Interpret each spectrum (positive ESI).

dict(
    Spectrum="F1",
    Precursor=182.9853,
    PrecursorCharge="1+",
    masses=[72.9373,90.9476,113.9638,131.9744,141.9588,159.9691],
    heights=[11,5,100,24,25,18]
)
Reads as inorganic or metal-containing ion. Elutes at 8.9 min.

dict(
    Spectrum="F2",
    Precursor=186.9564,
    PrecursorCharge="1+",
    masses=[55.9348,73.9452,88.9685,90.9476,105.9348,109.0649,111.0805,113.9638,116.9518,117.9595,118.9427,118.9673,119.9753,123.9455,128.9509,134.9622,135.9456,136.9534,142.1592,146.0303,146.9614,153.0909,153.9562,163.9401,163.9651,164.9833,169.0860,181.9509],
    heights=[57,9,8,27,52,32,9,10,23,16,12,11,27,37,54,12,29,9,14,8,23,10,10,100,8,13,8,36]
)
Reads as inorganic or metal-containing ion. Elutes at 8.9 min.

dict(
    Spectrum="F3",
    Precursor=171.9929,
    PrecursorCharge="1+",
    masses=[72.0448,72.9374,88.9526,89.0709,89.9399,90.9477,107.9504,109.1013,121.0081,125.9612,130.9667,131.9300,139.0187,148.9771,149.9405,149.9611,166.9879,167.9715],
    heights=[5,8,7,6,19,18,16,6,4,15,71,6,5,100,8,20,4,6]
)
Reads as inorganic or metal-containing ion. Elutes at 8.8 min.

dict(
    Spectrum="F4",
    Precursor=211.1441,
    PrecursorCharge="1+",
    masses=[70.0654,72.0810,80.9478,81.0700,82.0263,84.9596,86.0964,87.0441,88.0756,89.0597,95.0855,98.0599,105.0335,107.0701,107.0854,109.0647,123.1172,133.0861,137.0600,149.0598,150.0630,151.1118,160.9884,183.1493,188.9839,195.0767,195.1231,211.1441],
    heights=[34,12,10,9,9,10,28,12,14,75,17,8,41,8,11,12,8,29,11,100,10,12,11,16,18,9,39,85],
    label=["C4H8N+","C4H10N+","","C6H9+","","","C5H12N+","C4H7O2+","C4H10NO+","","C7H11+","C5H8NO+","C7H5O+","","C8H11+","C7H9O+","C9H15+","","C8H9O2+","","","C10H15O+","","C10H19N2O+","","","","precursor"]
)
Likely formula C11H18N2O2 ([M+H]+, ion C11H19N2O2+). Elutes at 8.9 min.

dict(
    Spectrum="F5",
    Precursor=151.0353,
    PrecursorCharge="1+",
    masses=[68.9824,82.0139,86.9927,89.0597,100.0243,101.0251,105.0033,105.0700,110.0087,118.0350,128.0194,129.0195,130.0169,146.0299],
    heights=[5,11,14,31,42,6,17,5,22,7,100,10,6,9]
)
Likely magnesium adduct ion: MgC5H7N2O2+. Elutes at 8.9 min.

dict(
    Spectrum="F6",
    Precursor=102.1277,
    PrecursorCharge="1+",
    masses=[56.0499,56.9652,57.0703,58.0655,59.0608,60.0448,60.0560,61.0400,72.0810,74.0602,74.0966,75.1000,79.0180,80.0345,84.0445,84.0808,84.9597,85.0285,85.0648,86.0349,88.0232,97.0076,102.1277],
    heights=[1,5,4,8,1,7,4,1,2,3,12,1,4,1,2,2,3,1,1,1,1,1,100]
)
Likely Triethylamine, CCN(CC)CC (C6H15N, [M+H]+). Elutes at 8.8 min.

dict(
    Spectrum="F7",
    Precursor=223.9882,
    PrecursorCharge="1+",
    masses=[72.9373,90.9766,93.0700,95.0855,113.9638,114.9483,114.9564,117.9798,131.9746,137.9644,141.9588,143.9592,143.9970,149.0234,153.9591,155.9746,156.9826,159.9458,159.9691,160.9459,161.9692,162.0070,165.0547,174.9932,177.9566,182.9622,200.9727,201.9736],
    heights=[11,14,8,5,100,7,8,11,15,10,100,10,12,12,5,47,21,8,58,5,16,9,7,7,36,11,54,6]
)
Reads as inorganic or metal-containing ion. Elutes at 8.8 min.

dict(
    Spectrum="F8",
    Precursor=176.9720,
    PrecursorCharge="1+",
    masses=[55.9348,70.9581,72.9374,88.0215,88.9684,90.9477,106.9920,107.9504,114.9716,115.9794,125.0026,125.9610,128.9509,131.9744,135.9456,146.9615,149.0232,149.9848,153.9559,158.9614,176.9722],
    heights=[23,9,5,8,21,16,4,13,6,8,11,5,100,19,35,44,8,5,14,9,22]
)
Reads as inorganic or metal-containing ion. Elutes at 8.8 min.

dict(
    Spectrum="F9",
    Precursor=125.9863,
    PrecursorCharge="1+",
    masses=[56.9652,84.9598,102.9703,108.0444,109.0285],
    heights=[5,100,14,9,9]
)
Likely calcium adduct ion: CaC3H4NO2+. Elutes at 8.9 min.

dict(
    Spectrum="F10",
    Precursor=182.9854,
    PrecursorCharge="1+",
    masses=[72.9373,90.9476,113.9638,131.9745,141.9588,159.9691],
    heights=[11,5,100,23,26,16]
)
Reads as inorganic or metal-containing ion. Elutes at 8.8 min.

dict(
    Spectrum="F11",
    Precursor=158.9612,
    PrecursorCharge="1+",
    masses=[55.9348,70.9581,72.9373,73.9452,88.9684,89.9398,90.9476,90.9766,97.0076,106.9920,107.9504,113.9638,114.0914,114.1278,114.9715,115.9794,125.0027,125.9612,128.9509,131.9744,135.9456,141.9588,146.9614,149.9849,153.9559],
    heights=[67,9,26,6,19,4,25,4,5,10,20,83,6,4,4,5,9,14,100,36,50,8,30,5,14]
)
Reads as inorganic or metal-containing ion. Elutes at 8.8 min.

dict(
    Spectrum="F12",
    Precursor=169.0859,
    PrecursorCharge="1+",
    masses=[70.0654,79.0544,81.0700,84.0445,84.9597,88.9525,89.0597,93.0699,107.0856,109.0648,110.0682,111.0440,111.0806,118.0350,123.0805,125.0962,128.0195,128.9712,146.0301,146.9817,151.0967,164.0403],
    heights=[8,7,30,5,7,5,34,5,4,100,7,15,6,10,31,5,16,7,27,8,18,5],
    label=["","C6H7+","C6H9+","","","","C4H9O2+","C7H9+","C8H11+","C7H9O+","","C6H7O2+","C7H11O+","","","C8H13O+","","","","","",""]
)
Likely formula C9H12O3 ([M+H]+, ion C9H13O3+). Elutes at 8.9 min.

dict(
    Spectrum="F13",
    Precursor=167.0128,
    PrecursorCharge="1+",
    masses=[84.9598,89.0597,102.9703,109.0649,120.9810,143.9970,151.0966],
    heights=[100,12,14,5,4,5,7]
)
Reads as inorganic or metal-containing ion. Elutes at 8.9 min.

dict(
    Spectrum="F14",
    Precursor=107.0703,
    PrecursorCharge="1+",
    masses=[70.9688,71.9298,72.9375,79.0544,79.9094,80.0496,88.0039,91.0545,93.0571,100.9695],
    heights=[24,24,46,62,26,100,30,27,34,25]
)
Likely formula C4H10O3 ([M+H]+, ion C4H11O3+). Much of the strong signal is not assigned to this ion. Elutes at 8.9 min.

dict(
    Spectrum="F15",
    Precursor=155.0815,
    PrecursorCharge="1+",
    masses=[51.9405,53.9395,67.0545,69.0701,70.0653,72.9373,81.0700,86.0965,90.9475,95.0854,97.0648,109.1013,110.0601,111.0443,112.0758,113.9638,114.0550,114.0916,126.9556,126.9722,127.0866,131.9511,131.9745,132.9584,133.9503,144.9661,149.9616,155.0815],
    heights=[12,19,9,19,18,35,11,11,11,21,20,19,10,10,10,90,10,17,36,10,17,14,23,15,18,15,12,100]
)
Likely formula C7H10N2O2 ([M+H]+, ion C7H11N2O2+). Much of the strong signal is not assigned to this ion. Elutes at 8.9 min.

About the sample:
Sample: blank or medium control
